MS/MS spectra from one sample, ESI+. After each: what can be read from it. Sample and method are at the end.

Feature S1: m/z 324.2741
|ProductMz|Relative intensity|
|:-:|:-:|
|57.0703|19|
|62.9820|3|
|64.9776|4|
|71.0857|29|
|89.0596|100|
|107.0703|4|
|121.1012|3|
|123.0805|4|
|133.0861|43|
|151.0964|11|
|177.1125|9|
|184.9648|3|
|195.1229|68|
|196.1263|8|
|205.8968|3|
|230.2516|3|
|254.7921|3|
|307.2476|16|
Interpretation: [M+NH4]+ of C16H34O5; best candidate, uncertain: CCCCCCCCOCCOCCOCCOCCO. Class: Organooxygen compounds. RT 4.7 min.
Ranked candidates for C16H34O5 [M+NH4]+: CCCCCCCCOCCOCCOCCOCCO: 0.64 | none of these: 0.36

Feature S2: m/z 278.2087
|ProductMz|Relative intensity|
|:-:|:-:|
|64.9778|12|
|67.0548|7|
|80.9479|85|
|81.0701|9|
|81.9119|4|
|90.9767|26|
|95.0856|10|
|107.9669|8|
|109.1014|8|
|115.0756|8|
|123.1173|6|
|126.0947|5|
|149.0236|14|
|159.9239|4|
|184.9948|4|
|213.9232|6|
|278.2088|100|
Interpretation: Ion formula C15H29NNaO2+; adduct and structure open. Another ion of the same compound would help confirm this. RT 4.8 min.

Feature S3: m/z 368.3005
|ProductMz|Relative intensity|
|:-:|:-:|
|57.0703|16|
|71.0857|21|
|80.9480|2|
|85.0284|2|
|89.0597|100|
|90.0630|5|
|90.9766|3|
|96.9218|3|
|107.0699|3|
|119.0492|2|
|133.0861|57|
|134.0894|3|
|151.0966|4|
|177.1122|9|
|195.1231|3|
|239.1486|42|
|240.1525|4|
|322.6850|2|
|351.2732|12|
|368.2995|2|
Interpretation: [M+NH4]+ of C18H38O6, probably 3,6,9,12,15-Pentaoxatricosan-1-ol, CCCCCCCCOCCOCCOCCOCCOCCO. Class: Organooxygen compounds. RT 4.7 min.
Ranked candidates for C18H38O6 [M+NH4]+: 3,6,9,12,15-Pentaoxatricosan-1-ol, CCCCCCCCOCCOCCOCCOCCOCCO: 0.71 | none of these: 0.29

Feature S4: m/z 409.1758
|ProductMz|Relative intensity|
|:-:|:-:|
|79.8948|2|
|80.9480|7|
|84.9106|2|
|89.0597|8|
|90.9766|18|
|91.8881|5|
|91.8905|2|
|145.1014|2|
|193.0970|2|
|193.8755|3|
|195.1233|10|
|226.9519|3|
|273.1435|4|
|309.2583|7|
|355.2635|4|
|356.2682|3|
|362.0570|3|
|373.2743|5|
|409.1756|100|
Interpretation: By mass alone: 145.1014 C11H13+, 89.0597 C4H9O2+. RT 4.7 min.

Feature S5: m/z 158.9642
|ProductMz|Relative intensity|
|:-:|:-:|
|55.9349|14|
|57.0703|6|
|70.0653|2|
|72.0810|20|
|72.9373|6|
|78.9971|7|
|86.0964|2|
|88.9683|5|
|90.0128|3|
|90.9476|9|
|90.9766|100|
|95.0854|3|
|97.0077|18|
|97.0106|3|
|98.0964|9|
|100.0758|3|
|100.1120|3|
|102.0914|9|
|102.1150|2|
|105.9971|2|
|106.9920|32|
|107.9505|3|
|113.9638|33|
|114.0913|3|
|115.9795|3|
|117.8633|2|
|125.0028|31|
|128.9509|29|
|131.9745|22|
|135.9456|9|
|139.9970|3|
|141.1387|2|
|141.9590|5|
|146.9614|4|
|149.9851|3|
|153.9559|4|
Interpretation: Likely inorganic or metal-containing ion. This scan alone may not settle the call. RT 4.7 min.

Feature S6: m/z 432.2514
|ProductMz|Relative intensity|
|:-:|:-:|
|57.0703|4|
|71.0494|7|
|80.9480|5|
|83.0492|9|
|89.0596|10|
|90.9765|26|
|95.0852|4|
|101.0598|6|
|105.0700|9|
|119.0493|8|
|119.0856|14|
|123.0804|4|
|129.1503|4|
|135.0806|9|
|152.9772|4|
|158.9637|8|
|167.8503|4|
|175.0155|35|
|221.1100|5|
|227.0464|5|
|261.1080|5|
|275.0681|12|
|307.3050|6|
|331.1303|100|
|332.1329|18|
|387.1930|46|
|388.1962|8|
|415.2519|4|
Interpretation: Ranked ion formulas (unconfirmed): C21H39NO6P+ (71% of fragment height). Mass differences fit C2H7N to 387.1930. By mass alone: 135.0806 C9H11O+, 119.0856 C9H11+, 105.0700 C8H9+, 89.0596 C4H9O2+, 83.0492 C5H7O+. RT 4.7 min.

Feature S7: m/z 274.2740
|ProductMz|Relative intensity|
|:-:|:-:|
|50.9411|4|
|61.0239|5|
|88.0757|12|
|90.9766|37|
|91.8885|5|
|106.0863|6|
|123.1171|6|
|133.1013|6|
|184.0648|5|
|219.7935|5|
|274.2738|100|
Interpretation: Best ion formula, uncertain: C16H36NO2+. RT 4.6 min.

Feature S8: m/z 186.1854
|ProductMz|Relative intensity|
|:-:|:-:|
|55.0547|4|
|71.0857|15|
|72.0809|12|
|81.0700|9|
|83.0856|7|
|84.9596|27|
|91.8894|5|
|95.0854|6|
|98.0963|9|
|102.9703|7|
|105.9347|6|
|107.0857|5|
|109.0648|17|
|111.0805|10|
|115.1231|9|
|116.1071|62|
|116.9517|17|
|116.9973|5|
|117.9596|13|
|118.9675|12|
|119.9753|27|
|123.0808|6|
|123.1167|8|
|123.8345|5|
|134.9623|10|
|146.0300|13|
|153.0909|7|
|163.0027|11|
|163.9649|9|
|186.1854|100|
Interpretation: Likely formula C11H23NO ([M+H]+, ion C11H24NO+). RT 4.8 min.

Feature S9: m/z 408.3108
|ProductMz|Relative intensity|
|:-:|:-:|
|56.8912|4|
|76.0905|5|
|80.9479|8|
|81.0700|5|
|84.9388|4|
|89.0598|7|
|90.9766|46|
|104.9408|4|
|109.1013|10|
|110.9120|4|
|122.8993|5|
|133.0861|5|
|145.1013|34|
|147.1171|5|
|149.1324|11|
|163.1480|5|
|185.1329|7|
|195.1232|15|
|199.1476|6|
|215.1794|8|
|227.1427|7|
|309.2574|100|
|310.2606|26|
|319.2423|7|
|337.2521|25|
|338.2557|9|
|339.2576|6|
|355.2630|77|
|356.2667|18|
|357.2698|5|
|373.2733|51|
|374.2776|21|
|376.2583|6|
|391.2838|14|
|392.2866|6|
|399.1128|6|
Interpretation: [M+NH4]+ of C24H38O4; best candidate, uncertain: 12-Ketolithocholic acid, CC(CCC(=O)O)C1CCC2C3CCC4CC(O)CCC4(C)C3CC(=O)C12C. Class: Steroids and steroid derivatives. RT 4.7 min.
Ranked candidates for C24H38O4 [M+NH4]+: 12-Ketolithocholic acid, CC(CCC(=O)O)C1CCC2C3CCC4CC(O)CCC4(C)C3CC(=O)C12C: 0.55 | 7beta-Hydroxy-12-oxo-5beta-cholan-24-oic Acid, CC(CCC(=O)O)C1CCC2C3C(O)CC4CCCCC4(C)C3CC(=O)C12C: 0.07 | 3a,7k-chenodeoxy-cholic-acid, CC(CCC(=O)O)C1CCC2C3C(=O)CC4CC(O)CCC4(C)C3CCC12C: 0.06 | none of these: 0.32

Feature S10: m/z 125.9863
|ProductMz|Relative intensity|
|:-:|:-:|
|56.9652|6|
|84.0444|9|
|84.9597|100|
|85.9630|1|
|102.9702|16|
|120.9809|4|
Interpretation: Likely calcium adduct ion: CaC3H4NO2+. RT 4.8 min.

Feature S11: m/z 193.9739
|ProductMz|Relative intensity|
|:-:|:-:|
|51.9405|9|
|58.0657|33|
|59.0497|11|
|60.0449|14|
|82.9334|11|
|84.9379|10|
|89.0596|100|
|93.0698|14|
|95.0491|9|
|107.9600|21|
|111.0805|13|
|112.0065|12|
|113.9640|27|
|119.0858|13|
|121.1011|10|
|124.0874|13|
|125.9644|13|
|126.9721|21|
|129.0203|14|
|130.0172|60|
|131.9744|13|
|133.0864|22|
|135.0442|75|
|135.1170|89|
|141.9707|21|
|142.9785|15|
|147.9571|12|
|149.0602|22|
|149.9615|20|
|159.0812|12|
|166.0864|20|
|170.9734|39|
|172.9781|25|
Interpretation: Unknown. RT 4.6 min.

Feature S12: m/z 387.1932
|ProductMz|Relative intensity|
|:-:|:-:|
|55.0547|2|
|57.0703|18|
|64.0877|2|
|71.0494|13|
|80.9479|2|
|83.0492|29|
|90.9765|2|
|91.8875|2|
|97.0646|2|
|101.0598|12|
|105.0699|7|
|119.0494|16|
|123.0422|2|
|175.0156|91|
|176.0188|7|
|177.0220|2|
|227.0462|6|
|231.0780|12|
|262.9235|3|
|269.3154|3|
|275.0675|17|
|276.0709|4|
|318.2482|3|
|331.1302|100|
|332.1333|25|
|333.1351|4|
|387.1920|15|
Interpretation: Best ion formula, uncertain: C21H27N2O5+. RT 4.7 min.

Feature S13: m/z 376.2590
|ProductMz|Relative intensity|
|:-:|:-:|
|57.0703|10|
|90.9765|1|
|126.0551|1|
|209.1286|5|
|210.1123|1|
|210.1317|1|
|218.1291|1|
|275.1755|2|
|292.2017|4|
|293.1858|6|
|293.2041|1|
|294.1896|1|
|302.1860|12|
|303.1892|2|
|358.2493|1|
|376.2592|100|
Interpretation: [M+H]+ of C21H33N3O3, probably CC(C)(C)C(=O)Nc1cc(NC(=O)C(C)(C)C)cc(NC(=O)C(C)(C)C)c1. Class: Benzene and substituted derivatives. RT 4.7 min.
Ranked candidates for C21H33N3O3 [M+H]+: CC(C)(C)C(=O)Nc1cc(NC(=O)C(C)(C)C)cc(NC(=O)C(C)(C)C)c1: 0.76 | none of these: 0.24

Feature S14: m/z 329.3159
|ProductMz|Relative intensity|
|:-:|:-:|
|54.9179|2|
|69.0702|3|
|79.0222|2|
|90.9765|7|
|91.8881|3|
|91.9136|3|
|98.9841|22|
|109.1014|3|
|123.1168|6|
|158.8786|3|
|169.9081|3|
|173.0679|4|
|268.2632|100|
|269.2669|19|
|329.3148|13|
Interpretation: [M+H]+ of C19H40N2O2; a weak lead is N,N-dimethyl-3-(tetradecanoylamino)propan-1-amine oxide, CCCCCCCCCCCCCC(=O)NCCC[N+](C)(C)[O-] or something close to it. Class: Fatty Acyls. RT 4.7 min.
Ranked candidates for C19H40N2O2 [M+H]+: N,N-dimethyl-3-(tetradecanoylamino)propan-1-amine oxide, CCCCCCCCCCCCCC(=O)NCCC[N+](C)(C)[O-]: 0.54 | none of these: 0.46

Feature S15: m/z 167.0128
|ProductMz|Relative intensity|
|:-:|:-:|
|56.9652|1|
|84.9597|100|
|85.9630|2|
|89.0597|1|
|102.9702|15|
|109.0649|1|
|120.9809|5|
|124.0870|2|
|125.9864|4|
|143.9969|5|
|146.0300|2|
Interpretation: Likely inorganic or metal-containing ion. RT 4.8 min.

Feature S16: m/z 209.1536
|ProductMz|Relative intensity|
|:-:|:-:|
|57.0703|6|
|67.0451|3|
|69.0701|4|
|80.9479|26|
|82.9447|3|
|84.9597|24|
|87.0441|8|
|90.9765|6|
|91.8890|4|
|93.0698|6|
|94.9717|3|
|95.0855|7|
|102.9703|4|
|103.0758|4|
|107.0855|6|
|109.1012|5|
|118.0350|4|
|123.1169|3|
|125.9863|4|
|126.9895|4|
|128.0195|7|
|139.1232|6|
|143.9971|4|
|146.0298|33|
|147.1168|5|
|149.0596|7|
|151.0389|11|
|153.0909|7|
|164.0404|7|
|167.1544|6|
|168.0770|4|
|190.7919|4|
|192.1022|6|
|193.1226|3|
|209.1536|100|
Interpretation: Best ion formula, uncertain: C13H21O2+. This scan alone may not settle the call. RT 4.8 min.

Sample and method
Species: Homo sapiens
Acquired on: Q Exactive
Sample: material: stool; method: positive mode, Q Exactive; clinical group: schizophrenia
Data set: Schizophrenia and aging study
MassIVE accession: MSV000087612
